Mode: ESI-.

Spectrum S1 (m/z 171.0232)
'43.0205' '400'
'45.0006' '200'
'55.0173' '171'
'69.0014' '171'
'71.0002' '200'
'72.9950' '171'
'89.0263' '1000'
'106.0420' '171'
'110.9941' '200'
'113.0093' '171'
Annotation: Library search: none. Formula: undetermined. Small ions: 43.0205 C2H3O-. The spectrum may be mixed. tR 3.6 min.

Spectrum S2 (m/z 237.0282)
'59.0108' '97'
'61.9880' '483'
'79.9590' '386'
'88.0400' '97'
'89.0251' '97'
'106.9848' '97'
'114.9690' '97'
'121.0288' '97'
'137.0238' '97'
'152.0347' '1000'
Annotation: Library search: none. Formula: undetermined. Small ions: 89.0251 C3H5O3-, 88.0400 C3H6NO2-. tR 3.7 min.

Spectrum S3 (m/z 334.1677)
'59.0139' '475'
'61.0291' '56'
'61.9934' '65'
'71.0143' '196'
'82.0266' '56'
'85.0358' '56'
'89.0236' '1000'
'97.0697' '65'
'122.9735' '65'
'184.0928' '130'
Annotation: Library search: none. Formula: undetermined. Small ions: 89.0236 C3H5O3-, 71.0143 C3H3O2-, 61.0291 C2H5O2-, 59.0139 C2H3O2-. Commonly read as 89.0236 (lactate), though other structures fit. tR 3.7 min.

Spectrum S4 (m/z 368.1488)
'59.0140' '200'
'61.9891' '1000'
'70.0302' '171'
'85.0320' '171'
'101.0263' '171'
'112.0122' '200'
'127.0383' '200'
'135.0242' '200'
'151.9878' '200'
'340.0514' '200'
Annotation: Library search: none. Formula: undetermined. Small ions: 70.0302 C3H4NO-, 59.0140 C2H3O2-. tR 3.6 min.

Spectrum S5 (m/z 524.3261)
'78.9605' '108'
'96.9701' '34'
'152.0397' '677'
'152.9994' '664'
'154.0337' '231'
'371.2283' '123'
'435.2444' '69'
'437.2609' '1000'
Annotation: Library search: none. Candidate ion formulas, none certain: C25H52NO6P2- 0.61. If right, neutral C25H53NO6P2, [M-H]-. Under C25H52NO6P2-: main product ions: 437.2609 C21H43O5P2-, 435.2444 C21H41O5P2-, 78.9605 O3P-. tR 3.7 min.

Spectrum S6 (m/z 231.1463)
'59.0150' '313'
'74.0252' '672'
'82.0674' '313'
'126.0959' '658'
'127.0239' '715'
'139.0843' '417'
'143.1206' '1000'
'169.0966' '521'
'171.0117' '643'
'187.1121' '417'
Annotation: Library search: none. Formula: undetermined. Small ions: 82.0674 C5H8N-, 74.0252 C2H4NO2-. Commonly read as 74.0252 (glycinate), though other structures fit. tR 3.7 min.

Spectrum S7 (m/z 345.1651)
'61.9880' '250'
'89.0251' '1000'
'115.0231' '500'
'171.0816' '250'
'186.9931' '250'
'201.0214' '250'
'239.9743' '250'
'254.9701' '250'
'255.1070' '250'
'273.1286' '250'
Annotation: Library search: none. Formula: undetermined. Small ions: 89.0251 C3H5O3-. Commonly read as 89.0251 (lactate), though other structures fit. tR 3.6 min.

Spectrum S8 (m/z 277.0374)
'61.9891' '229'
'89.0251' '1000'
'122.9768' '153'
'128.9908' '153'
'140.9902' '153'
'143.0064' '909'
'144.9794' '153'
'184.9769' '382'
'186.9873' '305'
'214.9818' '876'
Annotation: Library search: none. Formula: undetermined. Small ions: 89.0251 C3H5O3-. Commonly read as 89.0251 (lactate), though other structures fit. tR 3.6 min.

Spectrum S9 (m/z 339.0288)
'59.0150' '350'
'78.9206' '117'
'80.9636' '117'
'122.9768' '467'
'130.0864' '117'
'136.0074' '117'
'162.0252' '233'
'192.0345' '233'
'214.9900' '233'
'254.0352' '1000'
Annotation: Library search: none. Candidate ion formulas, none certain: C13H11N2O7S- 0.17. Small ions: 59.0150 C2H3O2-. tR 3.6 min.

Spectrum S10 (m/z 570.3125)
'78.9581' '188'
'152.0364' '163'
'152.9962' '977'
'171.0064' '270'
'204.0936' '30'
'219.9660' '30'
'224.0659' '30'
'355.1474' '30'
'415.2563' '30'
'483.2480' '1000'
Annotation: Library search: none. Candidate ion formulas, none certain: C29H50NO6P2- 0.24. tR 3.7 min.

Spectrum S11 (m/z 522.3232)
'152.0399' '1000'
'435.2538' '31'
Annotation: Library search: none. Candidate ion formulas, none certain: C25H49NO8P- 0.13. tR 3.7 min.

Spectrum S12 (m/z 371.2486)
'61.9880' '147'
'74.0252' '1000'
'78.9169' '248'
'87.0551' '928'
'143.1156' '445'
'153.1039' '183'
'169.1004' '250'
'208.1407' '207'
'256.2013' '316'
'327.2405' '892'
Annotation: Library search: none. Formula: undetermined. Small ions: 74.0252 C2H4NO2-. Commonly read as 74.0252 (glycinate), though other structures fit. tR 3.6 min.

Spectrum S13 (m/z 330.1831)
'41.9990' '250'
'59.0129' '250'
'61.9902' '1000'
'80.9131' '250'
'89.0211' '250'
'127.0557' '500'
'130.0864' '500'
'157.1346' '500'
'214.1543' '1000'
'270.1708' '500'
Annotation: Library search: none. Candidate ion formulas, none certain: C15H28N3O3S- 0.11. Small ions: 59.0129 C2H3O2-. tR 3.8 min.

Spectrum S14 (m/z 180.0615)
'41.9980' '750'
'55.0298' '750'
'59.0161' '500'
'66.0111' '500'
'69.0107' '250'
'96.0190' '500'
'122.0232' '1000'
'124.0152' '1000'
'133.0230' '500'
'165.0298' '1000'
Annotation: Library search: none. Formula: undetermined. Small ions: 55.0298 C2H3N2-. tR 3.5 min.

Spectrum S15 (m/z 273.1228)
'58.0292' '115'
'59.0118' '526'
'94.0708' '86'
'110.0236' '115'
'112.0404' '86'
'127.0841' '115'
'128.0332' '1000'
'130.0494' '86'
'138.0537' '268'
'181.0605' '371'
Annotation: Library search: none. Formula: undetermined. Small ions: 58.0292 C2H4NO-. tR 3.7 min.

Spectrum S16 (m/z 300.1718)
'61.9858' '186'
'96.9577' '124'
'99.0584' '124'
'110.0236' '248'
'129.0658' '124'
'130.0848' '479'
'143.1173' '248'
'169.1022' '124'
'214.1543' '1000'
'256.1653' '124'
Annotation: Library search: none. Formula: undetermined. Small ions: 99.0584 C4H7N2O-. tR 3.6 min.

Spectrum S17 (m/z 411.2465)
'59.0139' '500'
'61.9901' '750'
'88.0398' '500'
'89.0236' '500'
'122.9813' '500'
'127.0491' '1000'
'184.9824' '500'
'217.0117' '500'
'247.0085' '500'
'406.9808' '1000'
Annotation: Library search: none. Formula: undetermined. Small ions: 89.0236 C3H5O3-, 88.0398 C3H6NO2-, 59.0139 C2H3O2-. Commonly read as 89.0236 (lactate), though other structures fit. tR 3.7 min.

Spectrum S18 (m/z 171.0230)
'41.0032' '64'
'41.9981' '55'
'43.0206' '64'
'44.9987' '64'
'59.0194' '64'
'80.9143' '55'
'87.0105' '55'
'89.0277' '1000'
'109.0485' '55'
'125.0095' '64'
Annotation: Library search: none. Candidate ion formulas, none certain: C6H7N2O2S- 0.88. If right, neutral C6H8N2O2S, [M-H]-. Under C6H7N2O2S-: assigned ions: 44.9987 CHO2-, 43.0206 C2H3O-, 41.9981 CNO-, 41.0032 C2HO-. tR 3.6 min.

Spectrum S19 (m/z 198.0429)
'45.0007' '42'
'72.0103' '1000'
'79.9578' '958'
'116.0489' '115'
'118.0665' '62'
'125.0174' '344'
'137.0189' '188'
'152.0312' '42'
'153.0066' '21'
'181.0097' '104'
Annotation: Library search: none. Candidate ion formulas, none certain: C5H12NO5S- 0.60. If right, neutral C5H13NO5S, [M-H]-. Small ions: 72.0103 C2H2NO2-. tR 3.7 min.

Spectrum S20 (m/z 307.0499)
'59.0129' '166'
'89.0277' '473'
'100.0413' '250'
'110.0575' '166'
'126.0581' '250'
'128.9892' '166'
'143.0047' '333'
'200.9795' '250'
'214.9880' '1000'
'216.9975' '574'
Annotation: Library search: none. Formula: undetermined. Small ions: 100.0413 C4H6NO2-, 59.0129 C2H3O2-. tR 3.6 min.

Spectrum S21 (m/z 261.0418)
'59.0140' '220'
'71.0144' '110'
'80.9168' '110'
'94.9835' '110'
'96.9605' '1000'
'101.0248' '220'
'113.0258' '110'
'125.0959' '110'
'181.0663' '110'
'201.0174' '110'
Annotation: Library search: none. Formula: undetermined. Small ions: 113.0258 C5H5O3-, 71.0144 C3H3O2-, 59.0140 C2H3O2-. tR 3.5 min.

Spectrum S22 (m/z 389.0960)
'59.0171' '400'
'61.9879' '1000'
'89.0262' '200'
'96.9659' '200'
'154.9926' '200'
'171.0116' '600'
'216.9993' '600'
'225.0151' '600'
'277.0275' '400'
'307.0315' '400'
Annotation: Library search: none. Formula: undetermined. tR 3.7 min.

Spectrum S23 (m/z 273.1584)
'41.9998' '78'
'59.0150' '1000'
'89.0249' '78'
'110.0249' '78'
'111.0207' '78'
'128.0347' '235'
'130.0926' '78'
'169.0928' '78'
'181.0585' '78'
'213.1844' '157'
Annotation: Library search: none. Candidate ion formulas, none certain: C16H21N2O2- 0.30. Small ions: 59.0150 C2H3O2-. tR 3.7 min.

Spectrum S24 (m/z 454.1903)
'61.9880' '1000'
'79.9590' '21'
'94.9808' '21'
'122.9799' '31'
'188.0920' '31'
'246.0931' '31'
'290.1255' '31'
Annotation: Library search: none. Formula: undetermined. tR 3.8 min.

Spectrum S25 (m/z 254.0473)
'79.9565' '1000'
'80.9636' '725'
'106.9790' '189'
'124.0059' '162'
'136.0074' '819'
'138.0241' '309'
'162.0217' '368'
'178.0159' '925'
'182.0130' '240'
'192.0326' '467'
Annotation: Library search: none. Candidate ion formulas, none certain: C11H12NO4S- 0.60. If right, neutral C11H13NO4S, [M-H]-. Under C11H12NO4S-: fragment formulas: 192.0326 C9H6NO4-, 138.0241 C3H8NO3S-, 136.0074 C3H6NO3S-. tR 3.6 min.

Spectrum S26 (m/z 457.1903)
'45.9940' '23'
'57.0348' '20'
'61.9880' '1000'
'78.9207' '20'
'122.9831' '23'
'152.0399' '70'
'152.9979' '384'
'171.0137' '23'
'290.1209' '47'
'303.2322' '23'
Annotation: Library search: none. Candidate ion formulas, none certain: C23H29N4O4S- 0.11. tR 3.7 min.

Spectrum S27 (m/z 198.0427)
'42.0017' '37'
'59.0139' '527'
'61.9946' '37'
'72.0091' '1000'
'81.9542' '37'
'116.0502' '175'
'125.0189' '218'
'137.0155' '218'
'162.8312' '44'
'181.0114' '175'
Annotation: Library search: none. Candidate ion formulas, none certain: C5H12NO5S- 0.40; C7H9N3O2P- 0.08. Small ions: 72.0091 C2H2NO2-, 59.0139 C2H3O2-. tR 3.8 min.

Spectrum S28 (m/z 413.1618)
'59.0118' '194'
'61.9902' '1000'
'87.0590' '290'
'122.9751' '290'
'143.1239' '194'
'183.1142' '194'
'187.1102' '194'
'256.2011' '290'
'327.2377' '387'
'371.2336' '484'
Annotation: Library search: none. Formula: undetermined. tR 3.6 min.

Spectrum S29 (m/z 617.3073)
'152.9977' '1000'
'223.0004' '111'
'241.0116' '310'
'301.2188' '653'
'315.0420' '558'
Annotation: Probably LPG 22:5, C28H47O9P, as [M+CH3COO]-. Estimated probability 0.72. tR 3.7 min.
Fragment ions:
152.9977 C3H6O5P-
241.0116 C6H10O8P-
301.2188 C20H29O2-

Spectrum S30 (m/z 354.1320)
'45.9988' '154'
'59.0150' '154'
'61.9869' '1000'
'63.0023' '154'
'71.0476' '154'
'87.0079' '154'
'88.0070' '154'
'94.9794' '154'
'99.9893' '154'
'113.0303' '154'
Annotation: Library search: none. Formula: undetermined. Small ions: 87.0079 C3H3O3-, 59.0150 C2H3O2-. tR 3.8 min.

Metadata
Organism or sample type: Haliotis discus hannai
Acquired on: ABI Sciex 5600 TripleTOF
Treatment: 31 °C acute heat for 3 hours
Material: hepatopancreas
Method: negative ion mode, HILIC
Acclimation: 30 °C for 62 days
This injection: heat exposure: group H exposure to 31°C for 3hours; chromatography: HILIC; Acquity UPLC BEH Amide (100 x 2.1mm, 1.7µm)
Project: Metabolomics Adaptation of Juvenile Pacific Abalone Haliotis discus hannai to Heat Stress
